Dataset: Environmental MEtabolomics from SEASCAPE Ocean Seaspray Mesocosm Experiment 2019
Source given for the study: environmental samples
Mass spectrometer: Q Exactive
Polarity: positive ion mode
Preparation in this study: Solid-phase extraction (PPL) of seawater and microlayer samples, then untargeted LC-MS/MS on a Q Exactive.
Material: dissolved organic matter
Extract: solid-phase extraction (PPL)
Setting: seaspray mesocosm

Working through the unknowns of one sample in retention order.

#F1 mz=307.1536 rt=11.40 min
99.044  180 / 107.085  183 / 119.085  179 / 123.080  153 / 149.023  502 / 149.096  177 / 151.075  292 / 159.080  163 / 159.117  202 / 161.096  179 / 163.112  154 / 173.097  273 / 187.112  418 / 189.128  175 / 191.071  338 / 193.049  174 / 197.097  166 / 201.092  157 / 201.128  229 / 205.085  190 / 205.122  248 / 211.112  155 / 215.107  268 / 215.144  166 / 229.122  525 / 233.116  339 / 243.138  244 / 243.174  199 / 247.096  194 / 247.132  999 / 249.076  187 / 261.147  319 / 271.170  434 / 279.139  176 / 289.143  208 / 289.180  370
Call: Ion C17H23O5+, likely [M+H]+ of C17H22O5; structure open. Confidence 0.87.
Peak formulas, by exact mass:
- 289.143: C17H21O4+ (loss of H2O)
- 249.076: C13H13O5+ (loss of C4H10)
- 247.132: C15H19O3+ (loss of C2H4O2)
- 247.096: C14H15O4+ (loss of C3H8O)
- 243.138: C16H19O2+ (loss of CH2O2 + H2O)
- 233.116: C14H17O3+ (loss of C3H6O2)
- 229.122: C15H17O2+ (loss of C2H6O3)
- 215.107: C14H15O2+ (loss of C3H8O3)
- 211.112: C15H15O+ (loss of C2H8O4)
- 205.122: C13H17O2+ (loss of C4H6O3)
- 205.085: C12H13O3+ (loss of C5H10O2)
- 201.128: C14H17O+ (loss of C3H6O4)
- 201.092: C13H13O2+ (loss of C4H10O3)
- 197.097: C14H13O+ (loss of C3H10O4)
- 193.049: C10H9O4+ (loss of C7H14O)
- 191.071: C11H11O3+ (loss of C6H12O2)
- 189.128: C13H17O+ (loss of C4H6O4)
- 187.112: C13H15O+ (loss of C4H8O4)
- 173.097: C12H13O+ (loss of C5H10O4)
- 163.112: C11H15O+ (loss of C6H8O4)
- 161.096: C11H13O+ (loss of C6H10O4)
- 159.117: C12H15+ (loss of C5H8O5)
- 159.080: C11H11O+ (loss of C6H12O4)
- 151.075: C9H11O2+ (loss of C8H12O3)
- 149.096: C10H13O+ (loss of C7H10O4)
- 149.023: C8H5O3+ (loss of C9H18O2)
- 123.080: C8H11O+ (loss of C9H12O4)
- 119.085: C9H11+ (loss of C8H12O5)
- 107.085: C8H11+
- 99.044: C5H7O2+

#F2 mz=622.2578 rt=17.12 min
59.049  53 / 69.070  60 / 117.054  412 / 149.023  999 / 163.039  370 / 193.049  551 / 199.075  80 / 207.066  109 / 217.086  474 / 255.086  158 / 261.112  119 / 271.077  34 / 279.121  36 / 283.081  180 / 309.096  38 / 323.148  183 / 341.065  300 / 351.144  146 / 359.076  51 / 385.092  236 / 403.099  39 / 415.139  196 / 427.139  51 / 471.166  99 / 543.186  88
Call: By mass alone: 117.054 C5H9O3+, 69.070 C5H9+, 59.049 C3H7O+.

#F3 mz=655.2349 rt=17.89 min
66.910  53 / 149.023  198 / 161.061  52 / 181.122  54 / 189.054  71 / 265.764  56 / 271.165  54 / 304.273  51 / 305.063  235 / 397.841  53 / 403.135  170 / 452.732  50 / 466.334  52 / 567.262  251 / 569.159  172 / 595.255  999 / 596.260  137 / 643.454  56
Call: Ion formula probably C32H40NaO13+. A better scan would help confirm this.

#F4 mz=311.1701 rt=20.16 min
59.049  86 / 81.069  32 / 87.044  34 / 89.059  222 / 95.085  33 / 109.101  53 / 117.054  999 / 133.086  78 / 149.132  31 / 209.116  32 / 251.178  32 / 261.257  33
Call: [M+H]+ of C13H26O8; a weak lead is COC(=O)COCCOCCOCCOCCOCCO or something close to it. Confidence 0.52.
Peak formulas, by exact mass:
- 133.086: C6H13O3+ (loss of C7H14O5)
- 117.054: C5H9O3+ (loss of C8H18O5)
- 109.101: C8H13+
- 89.059: C4H9O2+
- 59.049: C3H7O+
Chance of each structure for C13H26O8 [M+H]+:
- COC(=O)COCCOCCOCCOCCOCCO 36%
- not listed 64%

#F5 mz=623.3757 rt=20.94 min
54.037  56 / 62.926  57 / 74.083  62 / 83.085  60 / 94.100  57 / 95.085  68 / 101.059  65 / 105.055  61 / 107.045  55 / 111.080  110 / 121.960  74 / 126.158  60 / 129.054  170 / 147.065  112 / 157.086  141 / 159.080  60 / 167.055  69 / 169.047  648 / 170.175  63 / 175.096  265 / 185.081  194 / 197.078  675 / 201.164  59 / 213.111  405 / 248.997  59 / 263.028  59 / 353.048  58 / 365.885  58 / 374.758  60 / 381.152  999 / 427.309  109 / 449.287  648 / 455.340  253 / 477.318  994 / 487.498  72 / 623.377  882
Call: Ion formula probably C32H56NaO10+. Confidence 0.51.
Peak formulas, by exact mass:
- 623.377: C32H56NaO10+ (precursor)
- 477.318: C26H46NaO6+ (loss of C6H10O4)
- 449.287: C24H42NaO6+ (loss of C8H14O4)
- 381.152: C17H26NaO8+
- 213.111: C11H17O4+
- 201.164: C15H21+
- 197.078: C8H14NaO4+
- 185.081: C9H13O4+
- 175.096: C8H15O4+
- 169.047: C6H10NaO4+
- 167.055: C5H11O6+
- 159.080: C11H11O+
- 157.086: C8H13O3+
- 147.065: C6H11O4+
- 129.054: C6H9O3+
- 111.080: C7H11O+
- 105.055: C4H9O3+
- 101.059: C5H9O2+
- 95.085: C7H11+
- 83.085: C6H11+

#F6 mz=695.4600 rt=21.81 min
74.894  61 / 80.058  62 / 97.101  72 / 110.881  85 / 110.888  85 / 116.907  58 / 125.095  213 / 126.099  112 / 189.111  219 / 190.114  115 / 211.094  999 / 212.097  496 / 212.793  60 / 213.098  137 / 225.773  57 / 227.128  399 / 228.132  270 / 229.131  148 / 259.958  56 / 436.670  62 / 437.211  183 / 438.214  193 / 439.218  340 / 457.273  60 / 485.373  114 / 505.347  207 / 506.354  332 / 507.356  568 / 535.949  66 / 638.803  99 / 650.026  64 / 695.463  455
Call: Ion formula probably C37H69NaO8P+. Another ion of the same compound would help confirm this.
